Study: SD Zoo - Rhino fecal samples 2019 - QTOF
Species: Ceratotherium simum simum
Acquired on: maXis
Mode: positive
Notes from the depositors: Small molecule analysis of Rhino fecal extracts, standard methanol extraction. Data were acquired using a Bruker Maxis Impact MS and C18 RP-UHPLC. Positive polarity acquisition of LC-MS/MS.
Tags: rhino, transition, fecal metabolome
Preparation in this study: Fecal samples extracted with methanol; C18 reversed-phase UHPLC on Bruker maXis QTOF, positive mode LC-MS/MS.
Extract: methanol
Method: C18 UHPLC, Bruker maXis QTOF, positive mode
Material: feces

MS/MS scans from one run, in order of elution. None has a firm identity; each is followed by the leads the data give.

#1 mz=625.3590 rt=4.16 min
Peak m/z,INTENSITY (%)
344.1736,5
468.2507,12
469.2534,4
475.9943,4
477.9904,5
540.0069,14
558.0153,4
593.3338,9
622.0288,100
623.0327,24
The ion is C34H49N4O7+. This scan alone may not settle the call. Much of the strong signal is not assigned to this ion.

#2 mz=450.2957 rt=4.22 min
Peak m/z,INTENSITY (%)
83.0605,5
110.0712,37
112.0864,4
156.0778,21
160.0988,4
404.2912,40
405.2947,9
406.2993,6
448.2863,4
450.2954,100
Neutral losses: CH2O2 to 404.2912. C24H40N3O5+; most likely C24H39N3O5 as [M+H]+. No structure assigned. Class: Carboxylic acids and derivatives. (p = 0.76)

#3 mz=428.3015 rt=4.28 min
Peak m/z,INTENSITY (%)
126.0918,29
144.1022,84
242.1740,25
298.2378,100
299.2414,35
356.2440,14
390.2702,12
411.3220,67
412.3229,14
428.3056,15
Best ion formula, uncertain: C23H42NO6+. (p = 0.50)

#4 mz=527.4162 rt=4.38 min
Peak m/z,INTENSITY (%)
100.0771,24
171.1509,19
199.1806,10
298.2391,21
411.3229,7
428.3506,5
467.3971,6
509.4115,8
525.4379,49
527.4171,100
Neutral losses: C2H4O2 to 467.3971. Best ion formula, uncertain: C28H55N4O5+. (p = 0.51)

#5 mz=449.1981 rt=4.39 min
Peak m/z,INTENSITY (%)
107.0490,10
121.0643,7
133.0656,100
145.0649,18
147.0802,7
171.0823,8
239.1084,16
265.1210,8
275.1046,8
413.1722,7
C27H29O6+; most likely C27H28O6 as [M+H]+. No structure assigned. (p = 0.86)

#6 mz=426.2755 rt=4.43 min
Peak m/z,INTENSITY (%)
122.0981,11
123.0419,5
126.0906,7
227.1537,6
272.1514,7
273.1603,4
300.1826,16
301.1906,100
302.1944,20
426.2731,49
Best ion formula, uncertain: C25H36N3O3+. (p = 0.69)

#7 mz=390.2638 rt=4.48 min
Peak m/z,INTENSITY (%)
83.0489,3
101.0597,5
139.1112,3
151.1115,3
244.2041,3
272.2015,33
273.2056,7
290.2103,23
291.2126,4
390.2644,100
C23H36NO4+; most likely C23H35NO4 as [M+H]+. No structure assigned. (p = 0.78)

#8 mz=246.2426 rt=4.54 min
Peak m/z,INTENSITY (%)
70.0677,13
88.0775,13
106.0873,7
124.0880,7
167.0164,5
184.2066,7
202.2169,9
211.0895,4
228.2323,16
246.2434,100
Neutral losses: H2O to 228.2323. The ion is C14H32NO2+.

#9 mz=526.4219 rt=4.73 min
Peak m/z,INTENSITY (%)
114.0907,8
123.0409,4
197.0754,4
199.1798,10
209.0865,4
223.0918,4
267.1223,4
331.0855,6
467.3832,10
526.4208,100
Formula: undetermined. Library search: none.

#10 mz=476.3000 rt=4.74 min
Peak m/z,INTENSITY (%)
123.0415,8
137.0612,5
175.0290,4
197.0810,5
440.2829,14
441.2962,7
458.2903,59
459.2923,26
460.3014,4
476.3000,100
Neutral losses: H2O to 458.2903, 2 H2O to 440.2829. C27H42NO6+; most likely C27H41NO6 as [M+H]+. No structure assigned. (p = 0.86)

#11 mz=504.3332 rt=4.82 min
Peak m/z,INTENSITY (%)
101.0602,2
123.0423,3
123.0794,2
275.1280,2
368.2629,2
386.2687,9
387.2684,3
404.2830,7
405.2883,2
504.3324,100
Best ion formula, uncertain: C29H46NO6+. (p = 0.69)

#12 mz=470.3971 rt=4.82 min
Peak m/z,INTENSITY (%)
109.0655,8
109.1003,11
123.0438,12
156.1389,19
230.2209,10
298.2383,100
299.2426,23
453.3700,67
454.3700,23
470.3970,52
Neutral losses: NH3 to 453.3700. Best ion formula, uncertain: C26H52N3O4+. (p = 0.60)

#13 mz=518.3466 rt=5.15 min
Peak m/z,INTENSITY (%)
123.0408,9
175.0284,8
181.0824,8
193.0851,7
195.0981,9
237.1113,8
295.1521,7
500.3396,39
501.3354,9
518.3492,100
Neutral losses: H2O to 500.3396. Best ion formula, uncertain: C30H48NO6+. This scan alone may not settle the call.

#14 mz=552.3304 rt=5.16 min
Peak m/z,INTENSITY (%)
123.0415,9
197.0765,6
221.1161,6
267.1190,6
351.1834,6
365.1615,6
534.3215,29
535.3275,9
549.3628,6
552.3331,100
Neutral losses: H2O to 534.3215. Best ion formula, uncertain: C31H47NNaO6+. This scan alone may not settle the call. (p = 0.75)

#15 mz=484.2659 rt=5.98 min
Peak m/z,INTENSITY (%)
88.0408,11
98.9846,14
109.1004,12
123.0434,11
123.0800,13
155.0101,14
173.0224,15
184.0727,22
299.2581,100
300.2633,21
Probably LPS 15:0, C21H42NO9P, as [M+H]+. (p = 0.74)

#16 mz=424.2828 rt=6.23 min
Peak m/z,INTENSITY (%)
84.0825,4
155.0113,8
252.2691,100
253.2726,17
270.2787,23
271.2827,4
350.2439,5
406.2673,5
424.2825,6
C20H43NO6P+; most likely C20H42NO6P as [M+H]+. No structure assigned. Class: Glycerophospholipids. (p = 0.89)

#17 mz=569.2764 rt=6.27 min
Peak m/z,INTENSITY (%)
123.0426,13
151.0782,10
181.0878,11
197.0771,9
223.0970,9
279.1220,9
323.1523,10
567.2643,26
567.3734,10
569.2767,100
Best ion formula, uncertain: C33H37N4O5+. This scan alone may not settle the call. (p = 0.53).
Possible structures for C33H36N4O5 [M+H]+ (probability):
- C=CC1C2=Cc3[nH]c(c(CCC(=O)O)c3C)C=c3[nH]c(c(C)c3CCC(=O)O)=Cc3[nH]c(c(=CO)c3C)=CC(=C1C)N2, p=13%
- C=Cc1c2[nH]c(c1C)C=C1NC(Cc3[nH]c(c(CCC(=O)O)c3C)C=c3[nH]c(c(C)c3CCC(=O)O)=C2)C(C)=C1C=O, p=5%
- CCC1(C)C(=O)c2cc3[nH]c(cc4nc(c5c6[nH]c(cc1n2)c(C)c6C(=O)C5)C(CCC(=O)OC)C4C)c(C)c3CO, p=3%
- something else, p=79%

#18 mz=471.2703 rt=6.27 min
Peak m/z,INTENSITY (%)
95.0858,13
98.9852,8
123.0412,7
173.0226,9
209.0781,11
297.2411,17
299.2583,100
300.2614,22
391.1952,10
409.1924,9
Probably LPG 15:0, C21H43O9P, as [M+H]+. This scan alone may not settle the call. (p = 0.71)

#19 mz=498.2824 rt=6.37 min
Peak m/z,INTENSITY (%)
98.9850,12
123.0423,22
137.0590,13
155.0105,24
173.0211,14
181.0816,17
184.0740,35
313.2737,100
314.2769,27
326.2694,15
Probably LPS 16:0, C22H44NO9P, as [M+H]+. (p = 0.74)

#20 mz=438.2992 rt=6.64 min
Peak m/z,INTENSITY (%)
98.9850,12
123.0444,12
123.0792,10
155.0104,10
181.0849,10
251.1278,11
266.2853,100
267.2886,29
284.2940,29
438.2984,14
C21H45NO6P+; most likely C21H44NO6P as [M+H]+. No structure assigned. Class: Glycerophospholipids. (p = 0.90)

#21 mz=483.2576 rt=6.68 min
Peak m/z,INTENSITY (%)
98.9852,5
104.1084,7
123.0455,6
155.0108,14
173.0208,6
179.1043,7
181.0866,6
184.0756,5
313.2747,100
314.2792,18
Best ion formula, uncertain: C23H40NaO9+. This spectrum alone may not be enough to confirm it. (p = 0.52)

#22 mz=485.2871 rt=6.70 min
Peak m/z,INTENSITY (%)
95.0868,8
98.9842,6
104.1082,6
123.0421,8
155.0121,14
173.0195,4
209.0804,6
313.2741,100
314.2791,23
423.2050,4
Tentatively the lipid LPG 16:0 (C22H45O9P, [M+H]+). (p = 0.54)

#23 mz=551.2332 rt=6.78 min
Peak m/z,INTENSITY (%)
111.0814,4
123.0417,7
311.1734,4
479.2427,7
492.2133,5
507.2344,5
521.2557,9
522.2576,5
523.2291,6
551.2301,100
Formula: undetermined. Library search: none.

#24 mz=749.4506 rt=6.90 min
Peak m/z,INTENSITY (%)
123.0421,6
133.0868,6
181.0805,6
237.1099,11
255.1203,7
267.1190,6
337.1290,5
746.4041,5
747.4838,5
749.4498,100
Best ion formula, uncertain: C34H69O17+. This scan alone may not settle the call.

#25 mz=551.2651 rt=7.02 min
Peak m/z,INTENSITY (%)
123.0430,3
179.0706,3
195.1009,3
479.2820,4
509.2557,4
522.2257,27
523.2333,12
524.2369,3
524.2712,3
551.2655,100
Neutral losses: C2H4 to 523.2333, C2H2O to 509.2557. C33H35N4O4+; most likely C33H34N4O4 as [M+H]+. No structure assigned. Class: Tetrapyrroles and derivatives. This scan alone may not settle the call. (p = 0.71).
Possible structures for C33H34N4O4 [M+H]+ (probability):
- CCCC1=C(C)c2cc3nc(cc4[nH]c(cc5[nH]c6c(c1n2)C(=O)OC(=O)c6c5C)C(CC)C4C)C(C(C)=O)=C3C, p=12%
- CCC1=C(C)C2=NC1=CC1=NC3=C(C(=O)OC(=O)C3=C1C)C1=NC(=CC3=NC(=C2)C(CC)=C3C)C(C)C1CCCO (in silico), p=3%
- something else, p=85%

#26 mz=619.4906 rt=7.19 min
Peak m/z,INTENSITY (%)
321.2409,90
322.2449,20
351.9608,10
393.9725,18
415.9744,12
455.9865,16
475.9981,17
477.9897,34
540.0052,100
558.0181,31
The ion is C36H68NaO6+. This scan alone may not settle the call. Much of the strong signal is not assigned to this ion.

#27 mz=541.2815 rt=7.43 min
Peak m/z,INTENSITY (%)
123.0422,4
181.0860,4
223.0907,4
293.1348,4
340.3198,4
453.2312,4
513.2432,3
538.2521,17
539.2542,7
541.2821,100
Formula: undetermined. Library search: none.

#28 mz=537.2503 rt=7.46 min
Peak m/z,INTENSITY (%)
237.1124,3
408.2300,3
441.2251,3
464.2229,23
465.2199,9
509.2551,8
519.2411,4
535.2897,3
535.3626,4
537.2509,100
Neutral losses: H2O to 519.2411, CO to 509.2551. C32H33N4O4+; most likely C32H32N4O4 as [M+H]+. No structure assigned. This scan alone may not settle the call. (p = 0.74).
Possible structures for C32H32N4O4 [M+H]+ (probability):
- C=Cc1c(C)c2cc3nc(cc4[nH]c(cc5nc(cc1[nH]2)C(C)=C5CC)c(C)c4C(=O)O)C(CCC(=O)O)=C3C, p=8%
- CCC1=C(C)C2=CC3=NC(=CC4=NC(=CC5=NC(=CC1=N2)C(C)=C5)C(C)=C4CCC(=O)O)C(CCC(=O)O)=C3C, p=4%
- something else, p=88%

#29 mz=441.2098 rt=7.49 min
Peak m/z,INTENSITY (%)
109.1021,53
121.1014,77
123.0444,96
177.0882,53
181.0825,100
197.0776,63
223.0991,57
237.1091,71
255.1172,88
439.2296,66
C20H34NaO9+; most likely C20H34O9 as [M+Na]+. No structure assigned. This scan alone may not settle the call. (p = 0.80)

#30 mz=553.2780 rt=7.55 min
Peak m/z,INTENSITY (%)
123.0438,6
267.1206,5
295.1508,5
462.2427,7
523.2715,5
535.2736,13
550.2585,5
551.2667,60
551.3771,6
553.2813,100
Best ion formula, uncertain: C30H42NaO8+. This scan alone may not settle the call.

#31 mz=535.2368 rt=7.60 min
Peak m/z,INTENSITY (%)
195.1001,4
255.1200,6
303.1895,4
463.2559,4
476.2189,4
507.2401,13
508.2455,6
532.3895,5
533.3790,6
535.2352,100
Formula: undetermined. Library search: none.

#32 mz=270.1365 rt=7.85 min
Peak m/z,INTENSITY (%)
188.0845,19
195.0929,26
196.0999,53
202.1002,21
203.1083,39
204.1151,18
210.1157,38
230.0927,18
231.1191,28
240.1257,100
Neutral losses: CH2O to 240.1257, C2H4O2 to 210.1157. Formula: undetermined. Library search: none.

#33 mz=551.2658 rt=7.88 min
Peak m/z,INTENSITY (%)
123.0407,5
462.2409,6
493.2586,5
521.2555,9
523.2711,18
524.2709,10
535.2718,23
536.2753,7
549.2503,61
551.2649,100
Neutral losses: CO to 523.2711, CH2O to 521.2555. Candidate ion formulas, none certain: C33H35N4O4+ (score 0.33, explains 76%). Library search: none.

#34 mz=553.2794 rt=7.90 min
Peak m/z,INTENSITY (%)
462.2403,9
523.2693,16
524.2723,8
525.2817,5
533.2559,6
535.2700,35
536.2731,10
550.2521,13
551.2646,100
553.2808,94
Neutral losses: H2O to 535.2700, CH2O to 523.2693. Candidate ion formulas, none certain: C30H42NaO8+ (score 0.29, explains 86%). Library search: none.
